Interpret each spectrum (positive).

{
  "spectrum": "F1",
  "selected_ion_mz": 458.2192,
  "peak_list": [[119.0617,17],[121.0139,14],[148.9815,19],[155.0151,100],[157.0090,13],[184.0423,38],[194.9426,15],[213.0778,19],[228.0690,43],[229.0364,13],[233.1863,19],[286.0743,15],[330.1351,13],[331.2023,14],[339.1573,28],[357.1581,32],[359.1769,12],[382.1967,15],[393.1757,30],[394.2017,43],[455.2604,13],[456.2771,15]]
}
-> Mass differences fit CH2O2 + H2O to 394.2017. No confident formula. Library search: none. Eluted at 6.7 min.

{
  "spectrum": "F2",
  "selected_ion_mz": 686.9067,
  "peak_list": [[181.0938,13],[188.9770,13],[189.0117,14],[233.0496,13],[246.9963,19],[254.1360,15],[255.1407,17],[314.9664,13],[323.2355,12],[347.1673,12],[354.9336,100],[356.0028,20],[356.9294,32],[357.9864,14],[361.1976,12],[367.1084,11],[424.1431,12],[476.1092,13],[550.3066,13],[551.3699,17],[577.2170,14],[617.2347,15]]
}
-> Likely inorganic or metal-containing ion. This scan alone may not settle the call. Confidence 0.69. Eluted at 6.7 min.

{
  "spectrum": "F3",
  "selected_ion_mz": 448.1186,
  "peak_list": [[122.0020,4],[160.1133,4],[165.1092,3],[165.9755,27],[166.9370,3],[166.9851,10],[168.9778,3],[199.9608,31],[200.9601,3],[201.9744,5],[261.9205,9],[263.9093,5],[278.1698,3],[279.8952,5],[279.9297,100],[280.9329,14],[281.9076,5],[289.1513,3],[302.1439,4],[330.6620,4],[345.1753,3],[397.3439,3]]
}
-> Candidate ion formulas, none certain: C19H27ClNO7S+ (72% of fragment height). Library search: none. Eluted at 7.7 min.

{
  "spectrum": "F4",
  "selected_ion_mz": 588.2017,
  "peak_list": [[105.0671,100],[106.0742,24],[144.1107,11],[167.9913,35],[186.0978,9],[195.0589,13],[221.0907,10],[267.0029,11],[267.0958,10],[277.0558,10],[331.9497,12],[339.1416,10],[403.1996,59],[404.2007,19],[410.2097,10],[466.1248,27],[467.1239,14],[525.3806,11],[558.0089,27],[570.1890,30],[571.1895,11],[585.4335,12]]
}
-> Mass differences fit H2O to 570.1890. Candidate ion formulas, none certain: C28H34N3O9S+ (79% of fragment height); C25H32F2N3O11+ (79% of fragment height). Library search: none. Eluted at 7.9 min.

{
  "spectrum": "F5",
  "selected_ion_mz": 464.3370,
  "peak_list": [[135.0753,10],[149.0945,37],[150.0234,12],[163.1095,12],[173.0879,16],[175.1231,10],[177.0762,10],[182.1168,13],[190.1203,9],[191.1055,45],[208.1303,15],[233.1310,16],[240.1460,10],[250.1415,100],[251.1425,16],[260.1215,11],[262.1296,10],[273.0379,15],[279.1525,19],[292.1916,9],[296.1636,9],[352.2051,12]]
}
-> Ion formula probably C27H46NO5+. Confidence 0.71. Eluted at 8.0 min.
Peaks:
  m/z 177.0762 C7H13O5+
  m/z 182.1168 C10H16NO2+
  m/z 191.1055 C12H15O2+
  m/z 233.1310 C18H17+
  m/z 250.1415 C14H20NO3+
  m/z 292.1916 C17H26NO3+

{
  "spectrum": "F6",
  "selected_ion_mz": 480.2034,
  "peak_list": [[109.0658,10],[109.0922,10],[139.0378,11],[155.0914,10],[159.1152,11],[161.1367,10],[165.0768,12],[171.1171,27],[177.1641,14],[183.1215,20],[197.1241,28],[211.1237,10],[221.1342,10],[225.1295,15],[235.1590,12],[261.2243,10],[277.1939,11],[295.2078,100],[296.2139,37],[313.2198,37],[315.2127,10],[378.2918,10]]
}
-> Small ions: 171.1171 C13H15+, 109.0658 C7H9O+. Candidate ion formulas, none certain: C24H34NO7S+ (85% of fragment height). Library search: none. Eluted at 8.3 min.

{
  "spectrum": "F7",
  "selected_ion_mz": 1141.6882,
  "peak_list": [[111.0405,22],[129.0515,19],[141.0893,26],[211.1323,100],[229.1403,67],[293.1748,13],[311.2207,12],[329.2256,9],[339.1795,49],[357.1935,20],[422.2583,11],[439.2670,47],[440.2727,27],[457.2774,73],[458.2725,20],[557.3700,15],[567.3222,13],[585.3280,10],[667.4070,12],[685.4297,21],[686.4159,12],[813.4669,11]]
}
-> C60H101O20+; most likely C60H100O20 as [M+H]+. No structure assigned. This scan alone may not settle the call. Confidence 0.70. Eluted at 8.3 min.
Peaks:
  m/z 211.1323 C12H19O3+
  m/z 293.1748 C17H25O4+
  m/z 311.2207 C18H31O4+
  m/z 329.2256 C25H29+
  m/z 339.1795 C18H27O6+
  m/z 357.1935 C18H29O7+
  m/z 439.2670 C24H39O7+
  m/z 457.2774 C24H41O8+
  m/z 667.4070 C36H59O11+
  m/z 685.4297 C40H61O9+

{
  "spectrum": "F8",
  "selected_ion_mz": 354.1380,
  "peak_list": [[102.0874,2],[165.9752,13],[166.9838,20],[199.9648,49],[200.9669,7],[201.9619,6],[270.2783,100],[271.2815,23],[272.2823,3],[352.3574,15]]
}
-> Ion formula probably C18H28NS3+. Much of the strong signal is not assigned to this ion. Eluted at 8.6 min.

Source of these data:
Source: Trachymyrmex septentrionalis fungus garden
Instrument: maXis
Preparation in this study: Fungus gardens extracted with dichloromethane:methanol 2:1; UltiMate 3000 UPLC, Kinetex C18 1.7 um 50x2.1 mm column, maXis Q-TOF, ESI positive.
Sample: material: fungus garden; method: reverse phase C18, ESI positive, maXis Q-TOF; latitude and longitude as deposited: 34.39 N, 79.00 W; extract: dichloromethane-methanol 2:1
Project: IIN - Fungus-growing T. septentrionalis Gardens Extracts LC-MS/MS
